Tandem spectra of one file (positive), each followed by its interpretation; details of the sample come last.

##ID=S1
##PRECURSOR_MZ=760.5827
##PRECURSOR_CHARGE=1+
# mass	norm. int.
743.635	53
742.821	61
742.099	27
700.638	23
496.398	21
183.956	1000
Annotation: Composition C42H83NO8P+; not identified further. This scan alone may not settle the call. (p = 0.91). RT = 81.6 min

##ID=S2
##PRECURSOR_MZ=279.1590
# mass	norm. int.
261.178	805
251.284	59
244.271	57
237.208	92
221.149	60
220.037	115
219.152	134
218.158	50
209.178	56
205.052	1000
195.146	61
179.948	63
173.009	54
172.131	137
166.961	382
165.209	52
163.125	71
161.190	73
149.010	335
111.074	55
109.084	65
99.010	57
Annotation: Composition C16H23O4+; not identified further. This scan alone may not settle the call. Much of the strong signal is not assigned to this ion. RT = 81.2 min

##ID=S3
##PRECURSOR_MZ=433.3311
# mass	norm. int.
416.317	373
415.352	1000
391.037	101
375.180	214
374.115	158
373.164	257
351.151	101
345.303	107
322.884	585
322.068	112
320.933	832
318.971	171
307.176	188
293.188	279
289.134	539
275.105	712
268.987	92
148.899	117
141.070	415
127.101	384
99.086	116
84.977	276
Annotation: Ion formula probably C27H45O4+. This scan alone may not settle the call. Much of the strong signal is not assigned to this ion. RT = 81.3 min

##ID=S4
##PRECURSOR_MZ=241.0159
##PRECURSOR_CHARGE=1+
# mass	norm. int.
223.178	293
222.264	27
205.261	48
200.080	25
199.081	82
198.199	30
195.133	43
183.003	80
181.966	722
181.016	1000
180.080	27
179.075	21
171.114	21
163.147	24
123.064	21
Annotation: Reads as inorganic or metal-containing ion. This scan alone may not settle the call. (p = 0.78). RT = 82.2 min

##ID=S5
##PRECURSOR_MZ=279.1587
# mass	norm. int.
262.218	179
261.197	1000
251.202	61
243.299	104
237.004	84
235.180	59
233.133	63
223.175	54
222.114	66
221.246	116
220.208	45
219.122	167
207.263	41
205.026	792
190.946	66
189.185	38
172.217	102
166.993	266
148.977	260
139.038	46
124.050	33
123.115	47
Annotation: Composition C16H23O4+; not identified further. This scan alone may not settle the call. Much of the strong signal is not assigned to this ion. RT = 82.3 min

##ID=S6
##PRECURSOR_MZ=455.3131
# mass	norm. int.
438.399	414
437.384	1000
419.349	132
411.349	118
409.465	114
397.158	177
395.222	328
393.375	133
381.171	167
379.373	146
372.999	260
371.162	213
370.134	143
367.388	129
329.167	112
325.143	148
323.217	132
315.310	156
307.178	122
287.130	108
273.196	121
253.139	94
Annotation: Ion formula probably C27H44NaO4+. This ion alone may not settle the call. RT = 81.9 min

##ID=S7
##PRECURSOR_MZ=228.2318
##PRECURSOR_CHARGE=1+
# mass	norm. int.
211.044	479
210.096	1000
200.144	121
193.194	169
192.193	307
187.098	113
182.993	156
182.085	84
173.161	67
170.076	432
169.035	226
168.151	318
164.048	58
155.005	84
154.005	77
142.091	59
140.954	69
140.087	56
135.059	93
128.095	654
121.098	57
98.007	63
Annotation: Ion formula probably C14H30NO+. Much of the strong signal is not assigned to this ion. RT = 81.7 min

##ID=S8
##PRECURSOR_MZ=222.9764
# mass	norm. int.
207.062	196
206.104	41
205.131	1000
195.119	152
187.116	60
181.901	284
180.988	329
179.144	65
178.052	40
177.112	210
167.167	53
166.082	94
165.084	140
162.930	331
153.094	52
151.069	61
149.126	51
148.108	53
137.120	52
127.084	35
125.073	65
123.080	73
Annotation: Reads as inorganic or metal-containing ion. This scan alone may not settle the call. (p = 0.78). RT = 80.9 min

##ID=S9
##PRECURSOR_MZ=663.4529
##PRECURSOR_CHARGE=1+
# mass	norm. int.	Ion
607.390	188	C38H56O4P+
551.329	738	C34H48O4P+
495.265	1000	C30H40O4P+
439.203	131	C26H32O4P+
Annotation: Tentatively Tris(2,4-di-tert-butylphenyl)phosphate, CC(C)(C)c1ccc(OP(=O)(Oc2ccc(C(C)(C)C)cc2C(C)(C)C)Oc2ccc(C(C)(C)C)cc2C(C)(C)C)c(C(C)(C)C)c1 (C42H63O4P, [M+H]+). Class: Organic phosphoric acids and derivatives. (p = 0.54). RT = 81.5 min.
Chance of each structure for C42H63O4P [M+H]+: Tris(2,4-di-tert-butylphenyl)phosphate, CC(C)(C)c1ccc(OP(=O)(Oc2ccc(C(C)(C)C)cc2C(C)(C)C)Oc2ccc(C(C)(C)C)cc2C(C)(C)C)c(C(C)(C)C)c1, p=54% | tris(3,5-ditert-butylphenyl) phosphate, CC(C)(C)c1cc(OP(=O)(Oc2cc(C(C)(C)C)cc(C(C)(C)C)c2)Oc2cc(C(C)(C)C)cc(C(C)(C)C)c2)cc(C(C)(C)C)c1, p=4% | none of these, p=42%

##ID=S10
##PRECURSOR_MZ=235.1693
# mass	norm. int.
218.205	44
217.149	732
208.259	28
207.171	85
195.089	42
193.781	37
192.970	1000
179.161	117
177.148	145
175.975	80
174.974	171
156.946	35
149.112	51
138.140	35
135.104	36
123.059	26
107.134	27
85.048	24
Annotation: Ion formula probably C15H23O2+. This scan alone may not settle the call. Much of the strong signal is not assigned to this ion. RT = 82.3 min

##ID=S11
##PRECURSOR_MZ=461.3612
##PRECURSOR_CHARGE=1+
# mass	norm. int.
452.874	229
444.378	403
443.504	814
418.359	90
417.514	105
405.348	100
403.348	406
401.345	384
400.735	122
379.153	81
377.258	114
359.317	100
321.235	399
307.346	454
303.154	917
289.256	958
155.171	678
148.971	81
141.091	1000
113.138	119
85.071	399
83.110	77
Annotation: Ion formula probably C29H49O4+. Much of the strong signal is not assigned to this ion. RT = 81.7 min

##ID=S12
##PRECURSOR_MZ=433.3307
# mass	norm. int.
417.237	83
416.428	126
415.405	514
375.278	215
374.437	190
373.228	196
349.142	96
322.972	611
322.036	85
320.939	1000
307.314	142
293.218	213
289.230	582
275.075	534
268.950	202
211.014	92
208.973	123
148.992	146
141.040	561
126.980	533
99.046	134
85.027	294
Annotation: Ion formula probably C27H45O4+. This scan alone may not settle the call. Much of the strong signal is not assigned to this ion. RT = 82.3 min

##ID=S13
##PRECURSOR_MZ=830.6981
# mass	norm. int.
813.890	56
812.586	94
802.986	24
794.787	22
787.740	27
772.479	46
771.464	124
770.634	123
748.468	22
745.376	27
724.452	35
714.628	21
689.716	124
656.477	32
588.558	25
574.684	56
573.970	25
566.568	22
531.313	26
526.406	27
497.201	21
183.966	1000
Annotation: Ion formula probably C48H97NO7P+. This scan alone may not settle the call. Much of the strong signal is not assigned to this ion. RT = 81.9 min

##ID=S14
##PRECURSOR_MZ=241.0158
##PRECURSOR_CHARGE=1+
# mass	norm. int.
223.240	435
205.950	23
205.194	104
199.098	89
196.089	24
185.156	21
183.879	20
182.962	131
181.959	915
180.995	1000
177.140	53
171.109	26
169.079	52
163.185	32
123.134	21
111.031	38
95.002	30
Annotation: Reads as inorganic or metal-containing ion. This scan alone may not settle the call. (p = 0.78). RT = 81.2 min

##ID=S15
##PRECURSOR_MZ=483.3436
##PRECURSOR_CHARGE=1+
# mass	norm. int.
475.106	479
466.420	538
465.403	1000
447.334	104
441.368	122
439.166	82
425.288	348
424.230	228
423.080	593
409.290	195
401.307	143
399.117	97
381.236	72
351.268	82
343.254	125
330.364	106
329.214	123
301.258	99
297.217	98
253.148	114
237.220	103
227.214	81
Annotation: Ion formula probably C29H48NaO4+. This ion alone may not settle the call. RT = 81.6 min

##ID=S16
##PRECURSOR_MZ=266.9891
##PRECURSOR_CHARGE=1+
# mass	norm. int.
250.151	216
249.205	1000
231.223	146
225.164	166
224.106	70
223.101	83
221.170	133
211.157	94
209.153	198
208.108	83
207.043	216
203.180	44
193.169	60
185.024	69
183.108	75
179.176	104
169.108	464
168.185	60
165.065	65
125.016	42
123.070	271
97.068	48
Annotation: Reads as inorganic or metal-containing ion. This scan alone may not settle the call. (p = 0.78). RT = 81.4 min

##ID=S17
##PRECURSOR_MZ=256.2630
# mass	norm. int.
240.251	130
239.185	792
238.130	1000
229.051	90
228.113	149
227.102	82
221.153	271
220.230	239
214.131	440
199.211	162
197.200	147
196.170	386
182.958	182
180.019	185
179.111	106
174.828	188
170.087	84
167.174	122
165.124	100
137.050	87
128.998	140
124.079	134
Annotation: Ion formula probably C16H34NO+. RT = 82.2 min

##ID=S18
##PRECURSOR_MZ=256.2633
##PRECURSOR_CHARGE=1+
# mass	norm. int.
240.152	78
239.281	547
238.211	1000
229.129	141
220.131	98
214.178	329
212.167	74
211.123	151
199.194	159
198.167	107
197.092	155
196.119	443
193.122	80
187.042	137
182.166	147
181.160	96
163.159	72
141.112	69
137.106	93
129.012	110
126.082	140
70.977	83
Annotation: Ion formula probably C16H34NO+. RT = 81.1 min

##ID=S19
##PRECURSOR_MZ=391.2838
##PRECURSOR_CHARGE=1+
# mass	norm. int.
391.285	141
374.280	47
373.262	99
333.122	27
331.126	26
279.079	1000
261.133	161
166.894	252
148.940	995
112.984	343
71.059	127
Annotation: Ion formula probably C24H39O4+. This scan alone may not settle the call. Much of the strong signal is not assigned to this ion. RT = 82.0 min

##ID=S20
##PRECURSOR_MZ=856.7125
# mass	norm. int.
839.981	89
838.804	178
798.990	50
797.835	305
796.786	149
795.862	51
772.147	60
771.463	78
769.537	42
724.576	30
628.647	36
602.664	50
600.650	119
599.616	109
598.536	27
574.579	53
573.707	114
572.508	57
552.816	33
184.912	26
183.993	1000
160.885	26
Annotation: Ion formula probably C50H99NO7P+. This scan alone may not settle the call. RT = 81.5 min

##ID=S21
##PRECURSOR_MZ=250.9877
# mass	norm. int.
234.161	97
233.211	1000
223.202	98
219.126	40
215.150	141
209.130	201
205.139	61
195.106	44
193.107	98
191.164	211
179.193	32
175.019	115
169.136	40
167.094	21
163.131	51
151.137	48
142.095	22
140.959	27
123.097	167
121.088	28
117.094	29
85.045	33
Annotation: Reads as inorganic or metal-containing ion. This scan alone may not settle the call. (p = 0.78). RT = 81.9 min

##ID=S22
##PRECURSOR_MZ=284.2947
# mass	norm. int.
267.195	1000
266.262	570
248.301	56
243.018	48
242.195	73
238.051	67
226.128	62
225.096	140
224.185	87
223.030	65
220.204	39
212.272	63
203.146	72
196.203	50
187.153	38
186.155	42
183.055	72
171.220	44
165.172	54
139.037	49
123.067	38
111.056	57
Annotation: Ion formula probably C18H38NO+. RT = 81.3 min

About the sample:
Source: Homo sapiens
Instrument: LTQ Orbitrap Velos
This injection: time: 7 hours; material: Calu-3 2B4 cells; treatment: MERS-CoV delta4b mutant infection; method: lipidomics, positive mode
Title: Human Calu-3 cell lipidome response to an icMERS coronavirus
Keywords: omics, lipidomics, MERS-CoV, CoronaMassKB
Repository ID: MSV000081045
